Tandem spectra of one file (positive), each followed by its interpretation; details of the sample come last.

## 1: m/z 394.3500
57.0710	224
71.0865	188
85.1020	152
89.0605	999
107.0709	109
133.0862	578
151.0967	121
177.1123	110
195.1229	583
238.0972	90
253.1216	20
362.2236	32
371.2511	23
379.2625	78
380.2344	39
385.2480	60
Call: Small ions: 107.0709 C4H11O3+, 89.0605 C4H9O2+, 85.1020 C6H13+, 71.0865 C5H11+. Retention time: 78.3 min.

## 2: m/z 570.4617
57.0710	213	C4H9+
71.0865	193	C5H11+
73.0657	37
85.1020	113	C6H13+
87.0445	55	C4H7O2+
89.0605	999	C4H9O2+
133.0861	510	C6H13O3+
177.1125	123	C8H17O4+
183.2116	27
Call: [M+NH4]+ of C29H60O9; a weak lead is CCCCCCCCCCCCCOCCOCCOCCOCCOCCOCCOCCOCCO or something close to it. Confidence 0.55. Retention time: 78.3 min.
Possible structures for C29H60O9 [M+NH4]+ (probability): CCCCCCCCCCCCCOCCOCCOCCOCCOCCOCCOCCOCCO 0.55 | CC(C)CCCCCCCCCCOCCOCCOCCOCCOCCOCCOCCOCCO 0.05 | CCCCCCCCCCCC(C)OCCOCCOCCOCCOCCOCCOCCOCCO 0.04 | other 0.36

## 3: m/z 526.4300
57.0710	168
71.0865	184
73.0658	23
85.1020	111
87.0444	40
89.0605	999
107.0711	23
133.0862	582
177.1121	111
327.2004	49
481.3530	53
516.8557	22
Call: Small ions: 89.0605 C4H9O2+, 85.1020 C6H13+, 71.0865 C5H11+. Retention time: 78.3 min.

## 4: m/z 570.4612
57.0710	211	C4H9+
71.0865	238	C5H11+
73.0658	42	C4H9O+
83.0863	24
85.1020	165	C6H13+
87.0450	39
89.0605	999	C4H9O2+
97.1018	25
99.1176	27
107.0713	28
133.0861	541	C6H13O3+
177.1125	125	C8H17O4+
Call: [M+NH4]+ of C29H60O9; a weak lead is CCCCCCCCCCCCCOCCOCCOCCOCCOCCOCCOCCOCCO or something close to it. Likely class: Organooxygen compounds. Confidence 0.52. Retention time: 78.3 min.
Possible structures for C29H60O9 [M+NH4]+ (probability): CCCCCCCCCCCCCOCCOCCOCCOCCOCCOCCOCCOCCO 0.41 | CC(C)CCCCCCCCCCOCCOCCOCCOCCOCCOCCOCCOCCO 0.10 | other 0.49

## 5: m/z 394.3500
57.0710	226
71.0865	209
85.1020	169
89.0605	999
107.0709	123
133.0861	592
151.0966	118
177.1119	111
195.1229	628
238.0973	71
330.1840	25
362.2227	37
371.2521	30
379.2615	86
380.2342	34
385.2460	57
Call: Small ions: 107.0709 C4H11O3+, 89.0605 C4H9O2+, 85.1020 C6H13+, 71.0865 C5H11+. Retention time: 78.4 min.

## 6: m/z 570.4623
57.0710	262	C4H9+
71.0865	270	C5H11+
73.0658	61	C4H9O+
85.1020	197	C6H13+
87.0448	52	C4H7O2+
89.0605	999	C4H9O2+
97.1019	30
99.1175	37
107.0710	31
117.0915	41	C6H13O2+
133.0861	544	C6H13O3+
177.1122	127	C8H17O4+
Call: [M+NH4]+ of C29H60O9; a weak lead is CCCCCCCCCCCCCOCCOCCOCCOCCOCCOCCOCCOCCO or something close to it. Likely class: Organooxygen compounds. Confidence 0.52. Retention time: 78.4 min.
Possible structures for C29H60O9 [M+NH4]+ (probability): CCCCCCCCCCCCCOCCOCCOCCOCCOCCOCCOCCOCCO 0.41 | CC(C)CCCCCCCCCCOCCOCCOCCOCCOCCOCCOCCOCCO 0.10 | other 0.49

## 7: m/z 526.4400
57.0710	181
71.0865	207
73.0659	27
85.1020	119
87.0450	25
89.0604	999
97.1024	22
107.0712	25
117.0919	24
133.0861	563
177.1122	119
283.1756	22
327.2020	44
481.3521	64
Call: Small ions: 89.0604 C4H9O2+, 85.1020 C6H13+, 71.0865 C5H11+. Retention time: 78.4 min.

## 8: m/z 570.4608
57.0710	222	C4H9+
71.0865	221	C5H11+
73.0657	57	C4H9O+
85.1020	165	C6H13+
87.0450	47	C4H7O2+
89.0605	999	C4H9O2+
99.1175	29
107.0710	32
113.1330	27
117.0919	34
133.0862	530	C6H13O3+
177.1122	131
183.2109	30
Call: [M+NH4]+ of C29H60O9; a weak lead is CCCCCCCCCCCCCOCCOCCOCCOCCOCCOCCOCCOCCO or something close to it. Likely class: Organooxygen compounds. Confidence 0.52. Retention time: 78.4 min.
Possible structures for C29H60O9 [M+NH4]+ (probability): CCCCCCCCCCCCCOCCOCCOCCOCCOCCOCCOCCOCCO 0.41 | CC(C)CCCCCCCCCCOCCOCCOCCOCCOCCOCCOCCOCCO 0.10 | other 0.49

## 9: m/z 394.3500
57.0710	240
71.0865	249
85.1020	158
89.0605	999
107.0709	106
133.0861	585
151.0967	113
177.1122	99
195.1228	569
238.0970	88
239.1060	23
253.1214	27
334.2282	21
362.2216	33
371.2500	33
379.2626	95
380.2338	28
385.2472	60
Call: Small ions: 107.0709 C4H11O3+, 89.0605 C4H9O2+, 85.1020 C6H13+, 71.0865 C5H11+. Retention time: 78.4 min.

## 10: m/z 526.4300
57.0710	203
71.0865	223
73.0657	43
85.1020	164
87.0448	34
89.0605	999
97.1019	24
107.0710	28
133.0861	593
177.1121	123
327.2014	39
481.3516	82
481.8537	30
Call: Small ions: 89.0605 C4H9O2+, 85.1020 C6H13+, 71.0865 C5H11+. Retention time: 78.4 min.

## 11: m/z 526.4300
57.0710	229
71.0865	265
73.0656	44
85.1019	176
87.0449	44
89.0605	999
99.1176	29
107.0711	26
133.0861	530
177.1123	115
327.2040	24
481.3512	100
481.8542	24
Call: Small ions: 89.0605 C4H9O2+, 85.1019 C6H13+, 71.0865 C5H11+. Retention time: 78.4 min.

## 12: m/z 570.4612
57.0710	219	C4H9+
71.0865	242	C5H11+
73.0658	52	C4H9O+
83.0863	32
85.1020	183	C6H13+
87.0449	53	C4H7O2+
89.0605	999	C4H9O2+
107.0710	31
117.0917	31
133.0862	563	C6H13O3+
177.1124	128	C8H17O4+
570.4660	37	precursor
Call: [M+NH4]+ of C29H60O9; a weak lead is CCCCCCCCCCCCCOCCOCCOCCOCCOCCOCCOCCOCCO or something close to it. Likely class: Organooxygen compounds. Confidence 0.52. Retention time: 78.4 min.
Possible structures for C29H60O9 [M+NH4]+ (probability): CCCCCCCCCCCCCOCCOCCOCCOCCOCCOCCOCCOCCO 0.41 | CC(C)CCCCCCCCCCOCCOCCOCCOCCOCCOCCOCCOCCO 0.10 | other 0.49

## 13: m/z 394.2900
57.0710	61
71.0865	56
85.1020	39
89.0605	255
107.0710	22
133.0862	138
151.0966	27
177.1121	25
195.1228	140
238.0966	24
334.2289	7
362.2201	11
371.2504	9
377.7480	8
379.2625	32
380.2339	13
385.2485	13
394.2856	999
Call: Small ions: 107.0710 C4H11O3+, 89.0605 C4H9O2+, 85.1020 C6H13+, 71.0865 C5H11+. Retention time: 78.4 min.

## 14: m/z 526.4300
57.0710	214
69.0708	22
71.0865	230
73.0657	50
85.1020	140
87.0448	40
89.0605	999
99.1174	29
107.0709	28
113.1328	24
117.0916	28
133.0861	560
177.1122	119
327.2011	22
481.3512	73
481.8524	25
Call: Small ions: 89.0605 C4H9O2+, 85.1020 C6H13+, 71.0865 C5H11+. Retention time: 78.4 min.

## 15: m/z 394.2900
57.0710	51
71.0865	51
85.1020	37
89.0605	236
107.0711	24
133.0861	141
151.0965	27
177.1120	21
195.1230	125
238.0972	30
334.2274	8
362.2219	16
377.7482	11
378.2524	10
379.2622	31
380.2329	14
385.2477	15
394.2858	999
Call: Small ions: 107.0711 C4H11O3+, 89.0605 C4H9O2+, 85.1020 C6H13+, 71.0865 C5H11+. Retention time: 78.4 min.

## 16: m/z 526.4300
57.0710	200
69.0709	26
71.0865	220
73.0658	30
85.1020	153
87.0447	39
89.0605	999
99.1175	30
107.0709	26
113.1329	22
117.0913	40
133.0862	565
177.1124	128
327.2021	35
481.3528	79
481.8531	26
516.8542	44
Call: Small ions: 89.0605 C4H9O2+, 85.1020 C6H13+, 71.0865 C5H11+. Retention time: 78.5 min.

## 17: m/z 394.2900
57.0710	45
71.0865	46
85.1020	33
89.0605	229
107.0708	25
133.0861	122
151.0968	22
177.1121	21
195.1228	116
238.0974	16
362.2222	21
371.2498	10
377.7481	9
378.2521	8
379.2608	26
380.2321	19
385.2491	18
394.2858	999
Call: Small ions: 107.0708 C4H11O3+, 89.0605 C4H9O2+, 85.1020 C6H13+, 71.0865 C5H11+. Retention time: 78.5 min.

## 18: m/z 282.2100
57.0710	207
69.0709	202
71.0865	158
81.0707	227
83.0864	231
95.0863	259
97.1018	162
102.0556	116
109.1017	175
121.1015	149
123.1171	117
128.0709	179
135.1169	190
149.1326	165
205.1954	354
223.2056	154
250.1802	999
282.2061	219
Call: Small ions: 81.0707 C6H9+, 71.0865 C5H11+, 69.0709 C5H9+. Retention time: 78.5 min.

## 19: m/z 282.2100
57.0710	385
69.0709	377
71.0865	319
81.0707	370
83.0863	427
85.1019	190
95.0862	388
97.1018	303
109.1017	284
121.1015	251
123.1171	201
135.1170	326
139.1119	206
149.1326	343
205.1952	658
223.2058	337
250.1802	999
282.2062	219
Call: Small ions: 81.0707 C6H9+, 71.0865 C5H11+, 69.0709 C5H9+. Retention time: 78.5 min.

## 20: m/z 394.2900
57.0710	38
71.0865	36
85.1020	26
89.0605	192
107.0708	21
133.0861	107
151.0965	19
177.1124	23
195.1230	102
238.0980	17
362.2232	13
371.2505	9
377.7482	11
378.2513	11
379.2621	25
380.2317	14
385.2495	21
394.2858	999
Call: Small ions: 107.0708 C4H11O3+, 89.0605 C4H9O2+, 85.1020 C6H13+, 71.0865 C5H11+. Retention time: 78.5 min.

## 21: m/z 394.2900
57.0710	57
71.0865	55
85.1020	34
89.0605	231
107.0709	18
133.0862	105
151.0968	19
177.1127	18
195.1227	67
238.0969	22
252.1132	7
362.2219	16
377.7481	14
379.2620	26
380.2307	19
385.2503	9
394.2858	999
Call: Small ions: 107.0709 C4H11O3+, 89.0605 C4H9O2+, 85.1020 C6H13+, 71.0865 C5H11+. Retention time: 78.5 min.

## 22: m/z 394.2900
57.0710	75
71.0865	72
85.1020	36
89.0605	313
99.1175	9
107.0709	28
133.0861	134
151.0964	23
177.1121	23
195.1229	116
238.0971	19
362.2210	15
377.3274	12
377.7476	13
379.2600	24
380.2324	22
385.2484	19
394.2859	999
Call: Small ions: 107.0709 C4H11O3+, 89.0605 C4H9O2+, 85.1020 C6H13+, 71.0865 C5H11+. Retention time: 78.6 min.

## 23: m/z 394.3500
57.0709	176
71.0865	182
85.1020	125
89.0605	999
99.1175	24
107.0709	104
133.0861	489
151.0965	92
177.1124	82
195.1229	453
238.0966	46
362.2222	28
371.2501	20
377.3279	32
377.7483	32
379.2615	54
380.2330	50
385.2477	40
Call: Small ions: 107.0709 C4H11O3+, 89.0605 C4H9O2+, 85.1020 C6H13+, 71.0865 C5H11+. Retention time: 78.6 min.

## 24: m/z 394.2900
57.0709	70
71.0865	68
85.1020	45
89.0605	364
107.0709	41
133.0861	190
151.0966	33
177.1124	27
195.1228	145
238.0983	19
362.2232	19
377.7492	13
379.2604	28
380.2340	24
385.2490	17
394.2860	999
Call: Small ions: 107.0709 C4H11O3+, 89.0605 C4H9O2+, 85.1020 C6H13+, 71.0865 C5H11+. Retention time: 78.6 min.

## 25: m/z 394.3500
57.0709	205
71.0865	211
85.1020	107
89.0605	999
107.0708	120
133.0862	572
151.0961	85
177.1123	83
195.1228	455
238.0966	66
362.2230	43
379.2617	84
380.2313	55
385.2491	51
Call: Small ions: 107.0708 C4H11O3+, 89.0605 C4H9O2+, 85.1020 C6H13+, 71.0865 C5H11+. Retention time: 78.6 min.

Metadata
Organism or sample type: Streptomyces coelicolor
MS platform: Diones UltiMate 3000
Preparation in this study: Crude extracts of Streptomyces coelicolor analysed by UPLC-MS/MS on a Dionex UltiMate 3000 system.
Dataset: Streptomyces data August 2019
